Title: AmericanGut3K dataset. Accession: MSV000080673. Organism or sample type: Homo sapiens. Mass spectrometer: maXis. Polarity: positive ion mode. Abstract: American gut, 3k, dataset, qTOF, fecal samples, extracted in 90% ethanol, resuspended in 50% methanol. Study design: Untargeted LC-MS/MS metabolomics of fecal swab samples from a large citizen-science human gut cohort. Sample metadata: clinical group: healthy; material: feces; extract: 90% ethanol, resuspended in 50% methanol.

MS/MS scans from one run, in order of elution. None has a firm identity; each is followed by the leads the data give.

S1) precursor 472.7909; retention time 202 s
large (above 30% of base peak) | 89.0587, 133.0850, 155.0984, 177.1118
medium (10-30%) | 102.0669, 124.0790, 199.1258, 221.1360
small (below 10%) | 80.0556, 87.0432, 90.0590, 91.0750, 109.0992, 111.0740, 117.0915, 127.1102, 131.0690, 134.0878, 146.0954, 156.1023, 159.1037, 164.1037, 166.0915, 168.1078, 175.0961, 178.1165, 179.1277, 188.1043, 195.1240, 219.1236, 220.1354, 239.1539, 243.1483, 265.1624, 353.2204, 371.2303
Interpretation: By mass alone: 146.0954 C10H12N+, 89.0587 C4H9O2+, 87.0432 C4H7O2+. Possible markers: 89.0587 (polyethylene glycol unit).

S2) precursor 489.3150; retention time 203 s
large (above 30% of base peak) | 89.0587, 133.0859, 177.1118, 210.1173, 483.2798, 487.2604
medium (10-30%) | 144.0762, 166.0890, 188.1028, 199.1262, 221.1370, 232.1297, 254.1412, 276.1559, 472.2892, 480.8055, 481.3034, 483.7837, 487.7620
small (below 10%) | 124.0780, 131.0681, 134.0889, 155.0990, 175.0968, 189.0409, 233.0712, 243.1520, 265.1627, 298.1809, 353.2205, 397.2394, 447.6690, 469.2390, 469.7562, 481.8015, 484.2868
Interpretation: Neutral losses: NH3 to 472.2892. By mass alone: 133.0859 C6H13O3+, 89.0587 C4H9O2+. Possible markers: 133.0859 (polyethylene glycol unit), 89.0587 (polyethylene glycol unit).

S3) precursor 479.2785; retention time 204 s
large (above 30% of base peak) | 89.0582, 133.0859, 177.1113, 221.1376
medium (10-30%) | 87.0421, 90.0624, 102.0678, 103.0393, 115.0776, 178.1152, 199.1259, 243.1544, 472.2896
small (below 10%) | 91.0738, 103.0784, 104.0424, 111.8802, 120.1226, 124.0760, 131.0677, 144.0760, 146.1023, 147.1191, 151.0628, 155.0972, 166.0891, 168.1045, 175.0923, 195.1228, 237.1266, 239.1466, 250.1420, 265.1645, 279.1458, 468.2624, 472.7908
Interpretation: By mass alone: 144.0760 C5H10N3O2+, 133.0859 C6H13O3+, 124.0760 C7H10NO+, 103.0393 C4H7O3+. Possible markers: 133.0859 (polyethylene glycol unit).

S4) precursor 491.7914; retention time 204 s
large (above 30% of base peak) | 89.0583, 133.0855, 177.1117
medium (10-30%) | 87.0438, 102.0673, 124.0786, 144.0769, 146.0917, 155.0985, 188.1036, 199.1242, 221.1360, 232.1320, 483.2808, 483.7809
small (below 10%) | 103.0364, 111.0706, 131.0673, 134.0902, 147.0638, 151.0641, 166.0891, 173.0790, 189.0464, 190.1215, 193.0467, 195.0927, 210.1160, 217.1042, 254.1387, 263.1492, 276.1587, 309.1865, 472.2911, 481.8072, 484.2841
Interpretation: By mass alone: 146.0917 C5H12N3O2+, 87.0438 C4H7O2+.

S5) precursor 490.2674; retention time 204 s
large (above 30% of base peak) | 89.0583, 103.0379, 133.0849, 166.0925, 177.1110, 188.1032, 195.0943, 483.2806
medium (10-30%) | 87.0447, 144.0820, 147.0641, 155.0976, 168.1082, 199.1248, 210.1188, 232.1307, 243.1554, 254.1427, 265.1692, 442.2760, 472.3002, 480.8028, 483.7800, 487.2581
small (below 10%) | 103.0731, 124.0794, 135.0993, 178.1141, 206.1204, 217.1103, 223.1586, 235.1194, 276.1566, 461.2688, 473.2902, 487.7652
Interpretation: Ion formula probably C24H36N5O6+. The call may need more than this one scan. Confidence 0.57.
Fragment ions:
  265.1692: C18H21N2+
  235.1194: C11H15N4O2+
  210.1188: C5H16N5O4+
  188.1032: C7H14N3O3+
  147.0641: C6H11O4+
  103.0379: C4H7O3+
  87.0447: C4H7O2+

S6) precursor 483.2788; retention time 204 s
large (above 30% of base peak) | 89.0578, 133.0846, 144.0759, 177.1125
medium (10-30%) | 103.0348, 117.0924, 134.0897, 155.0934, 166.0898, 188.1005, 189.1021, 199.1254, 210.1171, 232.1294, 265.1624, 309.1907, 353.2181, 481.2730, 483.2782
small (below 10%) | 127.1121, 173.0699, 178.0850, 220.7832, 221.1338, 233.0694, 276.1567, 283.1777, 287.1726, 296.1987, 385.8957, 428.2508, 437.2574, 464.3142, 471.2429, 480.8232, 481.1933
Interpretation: By mass alone: 144.0759 C5H10N3O2+, 127.1121 C8H15O+.

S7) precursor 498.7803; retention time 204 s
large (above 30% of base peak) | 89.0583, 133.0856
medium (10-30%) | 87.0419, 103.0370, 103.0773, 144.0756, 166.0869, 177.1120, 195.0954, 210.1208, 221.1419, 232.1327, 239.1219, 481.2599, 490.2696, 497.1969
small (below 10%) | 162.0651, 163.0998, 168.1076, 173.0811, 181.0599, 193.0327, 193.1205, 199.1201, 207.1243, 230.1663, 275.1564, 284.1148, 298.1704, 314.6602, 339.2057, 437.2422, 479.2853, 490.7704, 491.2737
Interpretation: By mass alone: 166.0869 C9H12NO2+, 144.0756 C5H10N3O2+.

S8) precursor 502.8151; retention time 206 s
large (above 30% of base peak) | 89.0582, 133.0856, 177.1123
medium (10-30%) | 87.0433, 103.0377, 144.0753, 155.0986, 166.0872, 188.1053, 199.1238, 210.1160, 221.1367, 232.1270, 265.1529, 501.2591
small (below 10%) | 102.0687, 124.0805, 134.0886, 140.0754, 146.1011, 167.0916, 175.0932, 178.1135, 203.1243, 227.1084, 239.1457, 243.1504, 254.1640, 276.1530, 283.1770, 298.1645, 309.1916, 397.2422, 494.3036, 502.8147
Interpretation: By mass alone: 103.0377 C4H7O3+, 87.0433 C4H7O2+.

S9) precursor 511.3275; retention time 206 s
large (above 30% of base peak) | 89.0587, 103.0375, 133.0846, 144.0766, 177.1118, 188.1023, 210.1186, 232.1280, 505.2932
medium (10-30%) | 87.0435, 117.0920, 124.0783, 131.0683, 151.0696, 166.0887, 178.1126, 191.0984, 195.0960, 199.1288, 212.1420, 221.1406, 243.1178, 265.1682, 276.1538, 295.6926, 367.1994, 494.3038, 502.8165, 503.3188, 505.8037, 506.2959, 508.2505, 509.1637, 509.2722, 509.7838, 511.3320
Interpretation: Ion formula probably C28H47O8+. This scan alone may not settle the call. Some main peaks are unassigned, so the spectrum may be mixed.

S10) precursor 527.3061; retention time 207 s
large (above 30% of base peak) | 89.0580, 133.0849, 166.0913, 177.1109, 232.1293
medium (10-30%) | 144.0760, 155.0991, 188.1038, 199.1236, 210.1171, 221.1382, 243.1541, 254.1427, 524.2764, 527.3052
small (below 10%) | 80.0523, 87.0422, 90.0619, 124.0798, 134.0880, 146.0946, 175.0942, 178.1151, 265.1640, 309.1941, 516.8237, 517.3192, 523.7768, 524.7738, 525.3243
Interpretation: Ion formula probably C24H47O12+. This scan alone may not settle the call. Some main peaks are unassigned, so the spectrum may be mixed.

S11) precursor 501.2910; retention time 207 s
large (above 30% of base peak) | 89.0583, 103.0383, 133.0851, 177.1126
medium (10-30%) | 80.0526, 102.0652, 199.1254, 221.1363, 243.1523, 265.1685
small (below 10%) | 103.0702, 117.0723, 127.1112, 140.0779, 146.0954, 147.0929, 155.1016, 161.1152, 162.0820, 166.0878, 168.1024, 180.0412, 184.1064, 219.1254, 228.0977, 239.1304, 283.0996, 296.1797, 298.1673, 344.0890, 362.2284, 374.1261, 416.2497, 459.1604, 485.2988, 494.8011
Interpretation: Ion formula probably C22H45O12+. This scan alone may not settle the call. Confidence 0.83.
Fragment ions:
  133.0851: C6H13O3+
  127.1112: C8H15O+
  103.0383: C4H7O3+

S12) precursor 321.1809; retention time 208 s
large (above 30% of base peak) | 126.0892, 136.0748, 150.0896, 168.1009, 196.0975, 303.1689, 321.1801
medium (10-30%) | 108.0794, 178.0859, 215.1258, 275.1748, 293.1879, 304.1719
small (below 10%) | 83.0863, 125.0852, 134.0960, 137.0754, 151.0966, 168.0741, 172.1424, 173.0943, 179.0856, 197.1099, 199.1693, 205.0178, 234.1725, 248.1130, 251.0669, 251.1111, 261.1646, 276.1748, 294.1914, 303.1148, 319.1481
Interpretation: C17H25N2O4+; most likely C17H24N2O4 as [M+H]+. No structure assigned. Confidence 0.89.
Fragment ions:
  321.1801: C17H25N2O4+ (precursor)
  303.1689: C17H23N2O3+
  275.1748: C16H23N2O2+
  196.0975: C10H14NO3+
  178.0859: C10H12NO2+
  168.1009: C9H14NO2+
  151.0966: C6H15O4+
  136.0748: C8H10NO+
  134.0960: C9H12N+
  83.0863: C6H11+

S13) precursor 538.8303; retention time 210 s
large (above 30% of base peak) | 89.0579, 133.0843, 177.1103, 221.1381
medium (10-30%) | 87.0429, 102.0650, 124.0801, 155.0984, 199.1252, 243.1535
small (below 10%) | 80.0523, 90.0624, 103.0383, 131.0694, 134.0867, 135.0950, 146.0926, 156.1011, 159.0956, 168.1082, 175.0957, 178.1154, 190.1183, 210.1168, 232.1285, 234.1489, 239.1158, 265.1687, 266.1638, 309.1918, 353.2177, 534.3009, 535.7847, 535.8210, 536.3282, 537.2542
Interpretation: By mass alone: 102.0650 C3H8N3O+, 87.0429 C4H7O2+.

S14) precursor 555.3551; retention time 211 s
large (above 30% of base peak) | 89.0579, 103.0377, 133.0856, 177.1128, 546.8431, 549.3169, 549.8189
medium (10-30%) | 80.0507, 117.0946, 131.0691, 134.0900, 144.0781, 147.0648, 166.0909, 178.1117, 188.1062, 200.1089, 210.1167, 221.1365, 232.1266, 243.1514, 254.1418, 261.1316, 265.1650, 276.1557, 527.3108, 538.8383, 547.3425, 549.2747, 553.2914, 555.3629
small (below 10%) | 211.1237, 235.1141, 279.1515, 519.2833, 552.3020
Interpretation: Ion formula probably C30H51O9+. This scan alone may not settle the call. Some main peaks are unassigned, so the spectrum may be mixed.

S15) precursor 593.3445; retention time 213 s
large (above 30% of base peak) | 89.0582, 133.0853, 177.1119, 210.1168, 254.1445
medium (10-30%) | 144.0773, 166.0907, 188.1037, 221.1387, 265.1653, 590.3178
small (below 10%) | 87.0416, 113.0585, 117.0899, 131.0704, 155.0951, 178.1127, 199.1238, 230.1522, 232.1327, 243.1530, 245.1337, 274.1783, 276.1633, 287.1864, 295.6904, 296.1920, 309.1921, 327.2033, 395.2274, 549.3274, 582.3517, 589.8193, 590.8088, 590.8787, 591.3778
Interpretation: Ion formula probably C34H50NaO7+. Another ion of the same compound would help confirm this. Confidence 0.62.
Fragment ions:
  309.1921: C14H29O7+
  287.1864: C15H27O5+
  265.1653: C12H25O6+
  131.0704: C6H11O3+
  117.0899: C6H13O2+
  113.0585: C6H9O2+

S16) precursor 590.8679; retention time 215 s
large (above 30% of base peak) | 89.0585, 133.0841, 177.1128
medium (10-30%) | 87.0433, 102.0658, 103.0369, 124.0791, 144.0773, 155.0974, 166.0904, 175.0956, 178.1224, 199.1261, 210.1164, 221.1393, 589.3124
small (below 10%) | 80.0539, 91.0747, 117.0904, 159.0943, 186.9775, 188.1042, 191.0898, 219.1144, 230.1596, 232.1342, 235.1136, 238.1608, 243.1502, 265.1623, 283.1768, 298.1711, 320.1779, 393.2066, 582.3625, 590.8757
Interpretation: By mass alone: 91.0747 C4H11O2+, 89.0585 C4H9O2+, 87.0433 C4H7O2+. Possible markers: 89.0585 (polyethylene glycol unit).
